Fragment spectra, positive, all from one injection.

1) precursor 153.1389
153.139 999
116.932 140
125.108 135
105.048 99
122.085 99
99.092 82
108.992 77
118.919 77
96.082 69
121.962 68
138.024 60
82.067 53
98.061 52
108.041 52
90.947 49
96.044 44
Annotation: Tentative composition C9H17N2+. RT 2.3 min.

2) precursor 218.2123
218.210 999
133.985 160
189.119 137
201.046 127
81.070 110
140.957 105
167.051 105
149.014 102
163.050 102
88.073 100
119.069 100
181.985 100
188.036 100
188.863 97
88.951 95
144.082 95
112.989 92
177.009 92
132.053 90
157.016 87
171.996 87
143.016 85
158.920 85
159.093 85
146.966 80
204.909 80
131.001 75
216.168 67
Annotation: The ion is C12H28NO2+. This scan alone may not settle the call. RT 2.9 min.

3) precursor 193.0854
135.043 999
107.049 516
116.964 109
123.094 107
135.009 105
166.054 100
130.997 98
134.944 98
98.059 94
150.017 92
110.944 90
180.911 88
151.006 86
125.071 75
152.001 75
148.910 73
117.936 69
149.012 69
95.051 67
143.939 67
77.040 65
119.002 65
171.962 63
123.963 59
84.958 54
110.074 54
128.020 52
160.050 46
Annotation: Likely formula C11H12O3 ([M+H]+, ion C11H13O3+). This scan alone may not settle the call. (p = 0.79). RT 2.8 min.
Fragment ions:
107.049 = C7H7O+ (loss of C4H6O2)
135.043 = C8H7O2+ (loss of C3H6O)
Candidates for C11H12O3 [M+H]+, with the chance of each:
Piperonyl acetone, CC(=O)CCc1ccc2c(c1)OCO2, p=21%
2,2-dimethyl-4H-1,3-benzodioxine-6-carbaldehyde, CC1(C)OCc2cc(C=O)ccc2O1, p=7%
none of these, p=72%

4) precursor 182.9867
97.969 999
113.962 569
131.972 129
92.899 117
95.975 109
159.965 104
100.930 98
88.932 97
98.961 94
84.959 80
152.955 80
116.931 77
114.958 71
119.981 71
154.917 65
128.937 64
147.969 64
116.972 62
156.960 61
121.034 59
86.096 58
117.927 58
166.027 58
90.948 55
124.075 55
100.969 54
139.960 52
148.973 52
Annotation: Likely inorganic or metal-containing ion. (p = 0.65). RT 1.8 min.

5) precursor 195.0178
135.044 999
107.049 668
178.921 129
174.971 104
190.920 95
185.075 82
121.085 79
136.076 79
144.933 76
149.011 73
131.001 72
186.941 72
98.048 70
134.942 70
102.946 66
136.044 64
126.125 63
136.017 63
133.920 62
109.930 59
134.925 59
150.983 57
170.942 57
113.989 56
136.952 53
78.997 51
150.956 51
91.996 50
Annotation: Not annotated. RT 1.4 min.

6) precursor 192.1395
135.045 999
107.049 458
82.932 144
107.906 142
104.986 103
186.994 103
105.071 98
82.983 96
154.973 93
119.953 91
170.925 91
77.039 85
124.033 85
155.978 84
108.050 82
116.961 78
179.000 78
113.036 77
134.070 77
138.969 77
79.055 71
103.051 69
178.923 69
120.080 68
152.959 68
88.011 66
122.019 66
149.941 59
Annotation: Tentative composition C12H18NO+. This scan alone may not settle the call. Some main peaks are unassigned, so the spectrum may be mixed. RT 2.3 min.

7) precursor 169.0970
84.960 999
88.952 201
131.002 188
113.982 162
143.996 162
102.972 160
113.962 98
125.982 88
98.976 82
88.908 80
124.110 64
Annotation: Tentative composition C8H13N2O2+. Possibly formed in the source. Some main peaks are unassigned, so the spectrum may be mixed. RT 1.6 min.

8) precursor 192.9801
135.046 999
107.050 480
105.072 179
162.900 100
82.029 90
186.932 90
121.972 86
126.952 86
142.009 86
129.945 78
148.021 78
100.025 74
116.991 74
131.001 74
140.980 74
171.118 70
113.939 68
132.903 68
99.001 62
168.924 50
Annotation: No confident match or formula. RT 1.7 min.

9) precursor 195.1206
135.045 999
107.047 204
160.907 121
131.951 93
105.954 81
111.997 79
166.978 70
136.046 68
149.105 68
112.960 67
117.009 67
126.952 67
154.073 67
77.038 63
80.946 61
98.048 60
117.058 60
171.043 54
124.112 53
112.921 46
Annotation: Tentative composition C11H16NO2+. What was isolated is the M+1 isotope of that ion. RT 1.3 min.

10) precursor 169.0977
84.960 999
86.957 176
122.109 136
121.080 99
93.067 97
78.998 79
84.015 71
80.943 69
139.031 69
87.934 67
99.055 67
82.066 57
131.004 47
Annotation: Tentative composition C8H13N2O2+. This scan alone may not settle the call. Some main peaks are unassigned, so the spectrum may be mixed. RT 1.1 min.

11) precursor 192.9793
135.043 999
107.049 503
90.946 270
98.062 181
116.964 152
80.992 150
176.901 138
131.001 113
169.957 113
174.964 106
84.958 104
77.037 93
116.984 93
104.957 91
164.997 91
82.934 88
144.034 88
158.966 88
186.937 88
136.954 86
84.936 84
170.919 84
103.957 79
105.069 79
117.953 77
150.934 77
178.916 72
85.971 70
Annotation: Likely inorganic or metal-containing ion. (p = 0.65). RT 1.4 min.

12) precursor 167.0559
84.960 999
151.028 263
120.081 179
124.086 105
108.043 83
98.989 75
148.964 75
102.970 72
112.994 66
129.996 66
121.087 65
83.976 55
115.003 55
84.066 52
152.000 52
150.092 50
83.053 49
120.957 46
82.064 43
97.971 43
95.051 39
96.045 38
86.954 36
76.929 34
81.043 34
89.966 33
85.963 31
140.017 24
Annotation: Unassigned. RT 2.9 min.

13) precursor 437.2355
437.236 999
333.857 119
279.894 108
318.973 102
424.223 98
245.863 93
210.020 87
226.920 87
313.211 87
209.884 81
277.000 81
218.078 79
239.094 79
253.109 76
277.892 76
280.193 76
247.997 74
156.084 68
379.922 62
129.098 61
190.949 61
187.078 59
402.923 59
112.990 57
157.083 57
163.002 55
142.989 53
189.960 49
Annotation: Tentative composition C19H34N4NaO6+. Another ion of the same compound would help confirm this. RT 2.5 min.

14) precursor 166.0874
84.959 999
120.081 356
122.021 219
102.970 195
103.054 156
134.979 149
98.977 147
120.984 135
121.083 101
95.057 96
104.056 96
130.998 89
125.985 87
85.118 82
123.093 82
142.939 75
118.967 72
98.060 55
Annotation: Tentative composition C9H12NO2+. This scan alone may not settle the call. Some main peaks are unassigned, so the spectrum may be mixed. RT 1.0 min.

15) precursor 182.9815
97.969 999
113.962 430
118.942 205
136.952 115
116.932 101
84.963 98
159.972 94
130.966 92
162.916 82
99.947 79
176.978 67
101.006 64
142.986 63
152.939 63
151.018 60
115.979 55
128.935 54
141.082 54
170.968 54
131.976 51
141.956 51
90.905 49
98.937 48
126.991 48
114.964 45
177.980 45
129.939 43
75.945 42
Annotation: Likely inorganic or metal-containing ion. (p = 0.65). RT 1.8 min.

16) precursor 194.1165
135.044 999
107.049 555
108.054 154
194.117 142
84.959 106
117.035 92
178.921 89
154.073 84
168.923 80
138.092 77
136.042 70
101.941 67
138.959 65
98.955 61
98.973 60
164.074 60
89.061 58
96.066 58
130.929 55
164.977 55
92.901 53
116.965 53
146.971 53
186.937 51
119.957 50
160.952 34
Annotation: Tentative composition C11H16NO2+. This scan alone may not settle the call. (p = 0.90). RT 1.1 min.
Fragment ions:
107.049 = C7H7O+ (loss of C4H9NO)
135.044 = C8H7O2+ (loss of C3H9N)
138.092 = C8H12NO+ (loss of C3H4O)
194.117 = C11H16NO2+ (precursor)

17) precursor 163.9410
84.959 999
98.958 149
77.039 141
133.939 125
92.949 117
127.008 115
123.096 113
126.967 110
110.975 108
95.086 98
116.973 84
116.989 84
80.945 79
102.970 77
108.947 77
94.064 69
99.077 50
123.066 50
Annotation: Likely inorganic or metal-containing ion. (p = 0.65). RT 1.3 min.

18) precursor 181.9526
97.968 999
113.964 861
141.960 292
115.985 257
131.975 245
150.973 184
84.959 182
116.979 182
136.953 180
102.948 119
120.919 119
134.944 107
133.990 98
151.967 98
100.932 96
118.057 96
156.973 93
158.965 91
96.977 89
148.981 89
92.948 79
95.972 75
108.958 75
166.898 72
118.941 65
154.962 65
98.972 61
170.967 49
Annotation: Likely inorganic or metal-containing ion. (p = 0.65). RT 2.0 min.

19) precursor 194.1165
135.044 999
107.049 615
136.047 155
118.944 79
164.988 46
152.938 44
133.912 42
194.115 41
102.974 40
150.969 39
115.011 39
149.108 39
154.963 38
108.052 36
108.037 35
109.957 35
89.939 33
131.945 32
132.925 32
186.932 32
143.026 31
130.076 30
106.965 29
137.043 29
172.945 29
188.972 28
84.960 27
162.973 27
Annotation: The ion is C11H16NO2+. This scan alone may not settle the call. (p = 0.93). RT 2.2 min.
Fragment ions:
107.049 = C7H7O+ (loss of C4H9NO)
135.044 = C8H7O2+ (loss of C3H9N)
194.115 = C11H16NO2+ (precursor)
Candidates, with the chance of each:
(4-carboxyphenyl)methyl-trimethylazanium, C[N+](C)(C)Cc1ccc(C(=O)O)cc1 as [M]+, p=11%
2-phenyl-2-(trimethylazaniumyl)acetate, C[N+](C)(C)C(C(=O)[O-])c1ccccc1 as [M+H]+, p=3%
C[N+](C)(C)CC(=O)c1ccc(O)cc1 as [M]+ (in silico), p=3%
none of these, p=83%

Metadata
Instrument: maXis
Sample metadata: run type: blank; method: polar C18 reverse phase, positive ESI, maXis Q-ToF
Study: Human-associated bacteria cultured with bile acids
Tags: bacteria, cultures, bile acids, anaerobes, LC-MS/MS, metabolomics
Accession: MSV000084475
